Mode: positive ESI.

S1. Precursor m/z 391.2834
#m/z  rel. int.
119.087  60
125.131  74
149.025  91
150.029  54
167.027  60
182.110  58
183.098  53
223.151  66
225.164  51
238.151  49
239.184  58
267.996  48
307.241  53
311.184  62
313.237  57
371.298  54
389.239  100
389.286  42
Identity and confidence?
The ion is C24H39O4+. This scan alone may not settle the call. Some main peaks are unassigned, so the spectrum may be mixed. tR 505 s.

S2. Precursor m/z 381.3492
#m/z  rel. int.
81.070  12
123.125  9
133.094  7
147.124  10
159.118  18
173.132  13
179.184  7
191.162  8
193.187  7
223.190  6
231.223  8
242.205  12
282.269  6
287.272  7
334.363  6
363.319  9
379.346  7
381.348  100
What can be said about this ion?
Tentative composition C28H45+. This scan alone may not settle the call. tR 489 s.

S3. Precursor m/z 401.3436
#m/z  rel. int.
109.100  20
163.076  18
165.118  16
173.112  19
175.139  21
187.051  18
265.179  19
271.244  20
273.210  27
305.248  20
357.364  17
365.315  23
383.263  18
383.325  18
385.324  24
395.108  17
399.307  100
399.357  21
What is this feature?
Tentative composition C27H45O2+. This scan alone may not settle the call. Some main peaks are unassigned, so the spectrum may be mixed. tR 501 s.

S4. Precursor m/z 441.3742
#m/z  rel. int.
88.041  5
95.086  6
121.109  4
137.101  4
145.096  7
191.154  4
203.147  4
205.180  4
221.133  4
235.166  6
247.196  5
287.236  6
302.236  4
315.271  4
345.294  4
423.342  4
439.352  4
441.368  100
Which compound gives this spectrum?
Tentative composition C30H49O2+. This scan alone may not settle the call. tR 488 s.

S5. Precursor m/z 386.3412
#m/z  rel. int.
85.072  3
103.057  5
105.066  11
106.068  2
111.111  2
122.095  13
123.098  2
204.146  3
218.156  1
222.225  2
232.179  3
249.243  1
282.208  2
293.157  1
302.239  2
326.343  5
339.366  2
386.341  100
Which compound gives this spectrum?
C26H44NO+; most likely C26H43NO as [M+H]+. No structure assigned. tR 490 s.

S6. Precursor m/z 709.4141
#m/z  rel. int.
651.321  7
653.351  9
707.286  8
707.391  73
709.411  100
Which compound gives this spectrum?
Neutral losses: C4H8 to 653.351. tR 505 s.

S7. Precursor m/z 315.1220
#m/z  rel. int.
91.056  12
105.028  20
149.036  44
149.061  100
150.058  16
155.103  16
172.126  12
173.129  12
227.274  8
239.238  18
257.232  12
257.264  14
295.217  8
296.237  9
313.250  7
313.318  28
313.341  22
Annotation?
Tentative composition C18H19O5+. This scan alone may not settle the call. Some main peaks are unassigned, so the spectrum may be mixed. tR 482 s.

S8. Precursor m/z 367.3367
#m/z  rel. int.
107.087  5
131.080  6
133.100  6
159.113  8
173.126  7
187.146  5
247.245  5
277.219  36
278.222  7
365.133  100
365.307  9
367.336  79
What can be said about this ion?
Tentative composition C27H43+. This scan alone may not settle the call. tR 482 s.

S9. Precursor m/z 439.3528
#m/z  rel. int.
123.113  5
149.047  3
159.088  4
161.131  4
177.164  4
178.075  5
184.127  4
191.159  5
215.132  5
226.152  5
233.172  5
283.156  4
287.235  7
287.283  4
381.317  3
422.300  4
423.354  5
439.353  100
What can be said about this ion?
Tentative composition C30H47O2+. This scan alone may not settle the call. tR 496 s.

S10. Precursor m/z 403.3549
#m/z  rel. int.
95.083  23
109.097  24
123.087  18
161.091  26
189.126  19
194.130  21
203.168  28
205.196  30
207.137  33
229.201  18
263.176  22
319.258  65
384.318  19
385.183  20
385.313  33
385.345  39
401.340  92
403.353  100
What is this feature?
Tentative composition C27H47O2+. Some main peaks are unassigned, so the spectrum may be mixed. tR 499 s.

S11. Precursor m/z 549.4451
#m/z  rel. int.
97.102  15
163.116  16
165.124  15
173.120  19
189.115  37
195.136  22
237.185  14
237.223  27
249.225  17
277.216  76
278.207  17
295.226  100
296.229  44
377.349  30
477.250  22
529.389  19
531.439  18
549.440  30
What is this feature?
Neutral losses: H2O to 531.439. Fragments with one fitting formula: 97.102 C7H13+. tR 480 s.

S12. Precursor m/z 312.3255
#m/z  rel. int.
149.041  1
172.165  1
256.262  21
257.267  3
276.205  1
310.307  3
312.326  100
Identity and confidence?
C20H42NO+; most likely C20H41NO as [M+H]+. No structure assigned. This scan alone may not settle the call. tR 478 s.
Peaks:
- 312.326 precursor
- 256.262 C16H34NO+ loss of C4H8

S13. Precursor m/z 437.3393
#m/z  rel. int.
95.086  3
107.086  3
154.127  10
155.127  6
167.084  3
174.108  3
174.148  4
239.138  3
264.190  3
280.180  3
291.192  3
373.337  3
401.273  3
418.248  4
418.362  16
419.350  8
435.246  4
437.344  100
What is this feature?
Fragments with one fitting formula: 107.086 C8H11+. tR 483 s.

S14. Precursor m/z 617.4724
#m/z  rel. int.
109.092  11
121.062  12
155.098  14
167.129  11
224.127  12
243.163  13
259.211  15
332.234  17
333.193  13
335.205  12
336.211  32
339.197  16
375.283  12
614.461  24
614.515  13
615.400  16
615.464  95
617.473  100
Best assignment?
Tentative composition C38H65O6+. This scan alone may not settle the call. tR 508 s.

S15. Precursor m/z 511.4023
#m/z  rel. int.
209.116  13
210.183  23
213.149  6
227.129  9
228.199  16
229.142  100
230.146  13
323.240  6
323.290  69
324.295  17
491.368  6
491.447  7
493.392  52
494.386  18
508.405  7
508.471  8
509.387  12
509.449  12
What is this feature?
Tentative composition C30H55O6+. This scan alone may not settle the call. tR 510 s.

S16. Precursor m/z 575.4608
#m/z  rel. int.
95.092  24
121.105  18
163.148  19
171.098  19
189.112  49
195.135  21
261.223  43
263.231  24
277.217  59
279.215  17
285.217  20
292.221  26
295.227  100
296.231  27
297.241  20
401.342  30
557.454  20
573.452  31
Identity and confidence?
Tentative composition C36H63O5+. This scan alone may not settle the call. tR 488 s.
Peaks:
- 557.454 C36H61O4+ loss of H2O
- 401.342 C27H45O2+
- 297.241 C18H33O3+
- 295.227 C18H31O3+
- 279.215 C14H31O5+
- 277.217 C18H29O2+
- 261.223 C18H29O+
- 189.112 C9H17O4+
- 163.148 C12H19+

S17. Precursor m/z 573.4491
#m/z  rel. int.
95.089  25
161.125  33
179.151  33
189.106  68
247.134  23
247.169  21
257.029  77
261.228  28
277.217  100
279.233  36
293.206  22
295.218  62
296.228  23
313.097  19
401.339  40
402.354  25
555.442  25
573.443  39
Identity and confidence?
Tentative composition C36H61O5+. This scan alone may not settle the call. Some main peaks are unassigned, so the spectrum may be mixed. tR 484 s.

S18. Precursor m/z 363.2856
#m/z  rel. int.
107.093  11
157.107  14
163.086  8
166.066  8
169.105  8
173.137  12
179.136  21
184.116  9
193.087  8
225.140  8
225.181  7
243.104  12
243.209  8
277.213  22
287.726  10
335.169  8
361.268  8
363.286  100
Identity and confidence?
Tentative composition C21H40NaO3+. This ion alone may not settle the call. tR 479 s.

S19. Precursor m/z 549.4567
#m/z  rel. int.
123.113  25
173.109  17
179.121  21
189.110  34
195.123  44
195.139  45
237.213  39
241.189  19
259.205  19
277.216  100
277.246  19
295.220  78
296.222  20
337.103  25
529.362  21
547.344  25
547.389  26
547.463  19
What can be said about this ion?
No annotation. tR 481 s.

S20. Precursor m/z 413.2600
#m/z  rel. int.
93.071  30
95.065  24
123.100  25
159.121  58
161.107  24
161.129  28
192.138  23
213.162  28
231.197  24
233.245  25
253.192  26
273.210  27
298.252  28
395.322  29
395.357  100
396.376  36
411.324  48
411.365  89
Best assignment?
Tentative composition C24H38NaO4+. This scan alone may not settle the call. tR 505 s.

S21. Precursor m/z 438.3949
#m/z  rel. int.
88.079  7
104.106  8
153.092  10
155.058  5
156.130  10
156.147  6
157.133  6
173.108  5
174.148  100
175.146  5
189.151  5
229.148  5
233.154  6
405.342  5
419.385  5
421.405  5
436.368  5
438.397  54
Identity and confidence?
Tentative composition C27H52NO3+. tR 504 s.
Peaks:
- 438.397 precursor
- 233.154 C15H21O2+
- 174.148 C9H20NO2+
- 153.092 C9H13O2+
- 104.106 C5H14NO+

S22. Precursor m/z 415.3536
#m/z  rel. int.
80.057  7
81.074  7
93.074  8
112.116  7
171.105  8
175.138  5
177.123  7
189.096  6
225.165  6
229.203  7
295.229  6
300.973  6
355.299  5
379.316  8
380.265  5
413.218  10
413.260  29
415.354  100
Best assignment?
Tentative composition C28H47O2+. This scan alone may not settle the call. tR 501 s.

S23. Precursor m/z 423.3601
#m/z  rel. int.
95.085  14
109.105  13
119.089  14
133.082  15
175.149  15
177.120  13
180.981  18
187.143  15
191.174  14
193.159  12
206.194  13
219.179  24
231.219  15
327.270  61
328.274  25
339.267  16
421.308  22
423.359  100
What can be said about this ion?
Tentative composition C30H47O+. This scan alone may not settle the call. tR 503 s.

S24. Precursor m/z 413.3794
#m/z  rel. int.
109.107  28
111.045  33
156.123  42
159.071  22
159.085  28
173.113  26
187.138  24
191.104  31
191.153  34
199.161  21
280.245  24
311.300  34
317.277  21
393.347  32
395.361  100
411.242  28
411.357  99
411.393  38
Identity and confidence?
Tentative composition C29H49O+. This scan alone may not settle the call. Some main peaks are unassigned, so the spectrum may be mixed. tR 507 s.

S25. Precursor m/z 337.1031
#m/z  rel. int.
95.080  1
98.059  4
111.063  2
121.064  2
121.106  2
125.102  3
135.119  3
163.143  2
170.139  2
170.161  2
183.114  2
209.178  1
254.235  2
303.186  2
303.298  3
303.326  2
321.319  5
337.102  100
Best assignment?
Tentative composition C18H18NaO5+. This ion alone may not settle the call. tR 503 s.

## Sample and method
Species: Homo sapiens
Acquired on: maXis
Study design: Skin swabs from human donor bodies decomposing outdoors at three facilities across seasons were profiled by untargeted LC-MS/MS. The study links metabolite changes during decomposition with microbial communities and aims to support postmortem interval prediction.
Clinical group: deceased
Material: skin swab
Method: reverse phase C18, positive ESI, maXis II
Extract: 80% methanol
Treatment: decomposition of donor body outdoors
Dataset: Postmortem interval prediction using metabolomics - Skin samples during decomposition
